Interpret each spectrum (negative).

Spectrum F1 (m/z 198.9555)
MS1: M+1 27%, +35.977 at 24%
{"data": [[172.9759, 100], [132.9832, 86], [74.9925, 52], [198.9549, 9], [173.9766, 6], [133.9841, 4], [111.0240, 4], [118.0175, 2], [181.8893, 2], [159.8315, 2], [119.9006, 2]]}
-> Likely inorganic or metal-containing ion. (p = 0.80). Retention time: 702 s. Energy setting: 35.

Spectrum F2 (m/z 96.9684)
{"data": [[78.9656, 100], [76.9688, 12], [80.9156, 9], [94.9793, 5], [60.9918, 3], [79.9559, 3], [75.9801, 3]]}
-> Likely inorganic or metal-containing ion. (p = 0.80). Retention time: 715 s. Energy setting: 35.

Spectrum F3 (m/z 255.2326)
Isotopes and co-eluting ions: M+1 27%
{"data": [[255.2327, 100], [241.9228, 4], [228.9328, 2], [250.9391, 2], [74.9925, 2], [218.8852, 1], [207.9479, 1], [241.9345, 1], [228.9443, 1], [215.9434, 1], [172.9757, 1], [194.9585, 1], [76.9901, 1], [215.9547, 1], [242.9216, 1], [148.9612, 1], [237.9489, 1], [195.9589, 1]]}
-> The ion is C16H31O2-. Retention time: 705 s. Energy setting: 35.

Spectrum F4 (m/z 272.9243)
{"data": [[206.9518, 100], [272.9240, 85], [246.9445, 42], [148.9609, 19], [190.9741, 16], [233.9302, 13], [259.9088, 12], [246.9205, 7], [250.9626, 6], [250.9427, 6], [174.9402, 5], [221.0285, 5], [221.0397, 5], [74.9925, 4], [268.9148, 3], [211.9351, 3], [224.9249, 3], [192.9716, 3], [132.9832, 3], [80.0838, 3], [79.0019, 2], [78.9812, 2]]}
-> Likely inorganic or metal-containing ion. (p = 0.80). Retention time: 724 s. Energy setting: 35.

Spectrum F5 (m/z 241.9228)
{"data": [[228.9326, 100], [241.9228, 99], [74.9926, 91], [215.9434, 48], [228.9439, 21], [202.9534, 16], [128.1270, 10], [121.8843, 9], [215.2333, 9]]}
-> Likely inorganic or metal-containing ion. (p = 0.80). Retention time: 716 s. Energy setting: 35.

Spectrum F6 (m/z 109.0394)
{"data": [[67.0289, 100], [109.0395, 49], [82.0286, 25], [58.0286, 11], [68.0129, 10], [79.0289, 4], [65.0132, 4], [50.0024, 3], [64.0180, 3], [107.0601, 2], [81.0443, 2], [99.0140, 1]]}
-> Mass differences fit HCN to 82.0286, C2H2O to 67.0289. Retention time: 731 s. Energy setting: 35.

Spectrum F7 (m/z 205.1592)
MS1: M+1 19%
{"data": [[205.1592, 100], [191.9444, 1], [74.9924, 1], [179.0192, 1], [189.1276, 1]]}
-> Ion formula probably C14H21O-. A better scan would help confirm this. Retention time: 711 s. Energy setting: 35.

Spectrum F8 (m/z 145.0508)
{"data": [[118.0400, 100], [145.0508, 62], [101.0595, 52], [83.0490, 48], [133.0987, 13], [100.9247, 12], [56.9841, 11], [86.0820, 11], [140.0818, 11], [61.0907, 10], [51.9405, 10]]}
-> Ion formula probably C6H9O4-. A better scan would help confirm this. Much of the strong signal is not assigned to this ion. Retention time: 707 s. Energy setting: 35.

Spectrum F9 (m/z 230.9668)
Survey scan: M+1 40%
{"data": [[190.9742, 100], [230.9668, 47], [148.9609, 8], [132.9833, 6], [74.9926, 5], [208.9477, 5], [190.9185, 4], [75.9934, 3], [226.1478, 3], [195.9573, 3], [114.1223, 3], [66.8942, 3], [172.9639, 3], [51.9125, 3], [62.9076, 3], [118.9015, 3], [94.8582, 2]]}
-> Likely inorganic or metal-containing ion. (p = 0.80). Retention time: 710 s. Energy setting: 35.

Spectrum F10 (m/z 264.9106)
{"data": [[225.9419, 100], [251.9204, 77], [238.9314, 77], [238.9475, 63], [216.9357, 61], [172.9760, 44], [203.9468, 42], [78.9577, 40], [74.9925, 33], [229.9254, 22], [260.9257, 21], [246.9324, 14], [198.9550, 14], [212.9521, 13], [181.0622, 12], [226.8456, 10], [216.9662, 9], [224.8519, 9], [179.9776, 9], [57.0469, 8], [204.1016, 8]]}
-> Likely inorganic or metal-containing ion. (p = 0.80). Retention time: 702 s. Energy setting: 35.

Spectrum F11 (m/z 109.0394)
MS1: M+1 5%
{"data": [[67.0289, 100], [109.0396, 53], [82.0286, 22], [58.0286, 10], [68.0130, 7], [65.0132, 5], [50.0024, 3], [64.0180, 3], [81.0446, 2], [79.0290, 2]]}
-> Mass differences fit HCN to 82.0286, C2H2O to 67.0289. Retention time: 709 s. Energy setting: 35.

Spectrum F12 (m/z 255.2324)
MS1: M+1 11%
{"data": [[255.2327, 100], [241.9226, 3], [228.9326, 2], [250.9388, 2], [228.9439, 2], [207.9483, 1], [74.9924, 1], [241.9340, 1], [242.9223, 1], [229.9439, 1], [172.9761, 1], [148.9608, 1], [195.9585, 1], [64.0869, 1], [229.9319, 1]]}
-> The ion is C16H31O2-. Retention time: 728 s. Energy setting: 35.

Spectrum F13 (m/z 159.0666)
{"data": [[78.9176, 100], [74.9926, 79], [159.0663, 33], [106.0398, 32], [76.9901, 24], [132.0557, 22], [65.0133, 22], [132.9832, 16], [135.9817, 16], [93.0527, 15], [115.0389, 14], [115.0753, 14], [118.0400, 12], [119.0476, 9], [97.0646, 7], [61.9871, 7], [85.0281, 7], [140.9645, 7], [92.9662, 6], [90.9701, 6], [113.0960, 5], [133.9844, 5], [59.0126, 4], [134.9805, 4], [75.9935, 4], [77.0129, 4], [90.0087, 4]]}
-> Ion formula probably C7H11O4-. A better scan would help confirm this. Much of the strong signal is not assigned to this ion. Retention time: 730 s. Energy setting: 35.

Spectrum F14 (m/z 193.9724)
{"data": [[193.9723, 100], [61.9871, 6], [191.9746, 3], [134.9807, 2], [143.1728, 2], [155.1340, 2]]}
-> Likely inorganic or metal-containing ion. (p = 0.65). Retention time: 709 s. Energy setting: 35.

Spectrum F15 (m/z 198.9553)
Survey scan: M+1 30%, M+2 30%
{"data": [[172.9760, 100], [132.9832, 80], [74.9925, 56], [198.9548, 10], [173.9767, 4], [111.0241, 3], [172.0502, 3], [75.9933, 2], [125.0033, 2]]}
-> Likely inorganic or metal-containing ion. (p = 0.80). Retention time: 713 s. Energy setting: 35.

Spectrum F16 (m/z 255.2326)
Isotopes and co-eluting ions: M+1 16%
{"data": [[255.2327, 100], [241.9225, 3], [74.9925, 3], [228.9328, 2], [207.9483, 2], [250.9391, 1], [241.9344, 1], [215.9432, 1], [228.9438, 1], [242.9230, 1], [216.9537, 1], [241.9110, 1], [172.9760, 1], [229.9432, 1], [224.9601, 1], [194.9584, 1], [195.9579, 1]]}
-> The ion is C16H31O2-. Retention time: 716 s. Energy setting: 35.

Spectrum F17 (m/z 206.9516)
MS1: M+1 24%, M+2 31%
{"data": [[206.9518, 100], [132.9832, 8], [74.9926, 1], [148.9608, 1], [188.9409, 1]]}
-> Likely inorganic or metal-containing ion. A better scan would help confirm this. (p = 0.78). Retention time: 710 s. Energy setting: 35.

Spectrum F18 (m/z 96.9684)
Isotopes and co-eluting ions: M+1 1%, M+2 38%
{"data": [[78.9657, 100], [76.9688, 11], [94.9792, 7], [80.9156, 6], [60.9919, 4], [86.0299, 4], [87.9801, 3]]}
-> Likely inorganic or metal-containing ion. (p = 0.80). Retention time: 703 s. Energy setting: 35.

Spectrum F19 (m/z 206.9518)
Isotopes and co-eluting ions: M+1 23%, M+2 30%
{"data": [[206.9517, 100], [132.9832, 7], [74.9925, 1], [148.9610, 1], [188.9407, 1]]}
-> Likely inorganic or metal-containing ion. A better scan would help confirm this. (p = 0.78). Retention time: 722 s. Energy setting: 35.

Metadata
MS platform: Q Exactive
Sample metadata: run type: blank; method: HILIC negative mode DDA
Title: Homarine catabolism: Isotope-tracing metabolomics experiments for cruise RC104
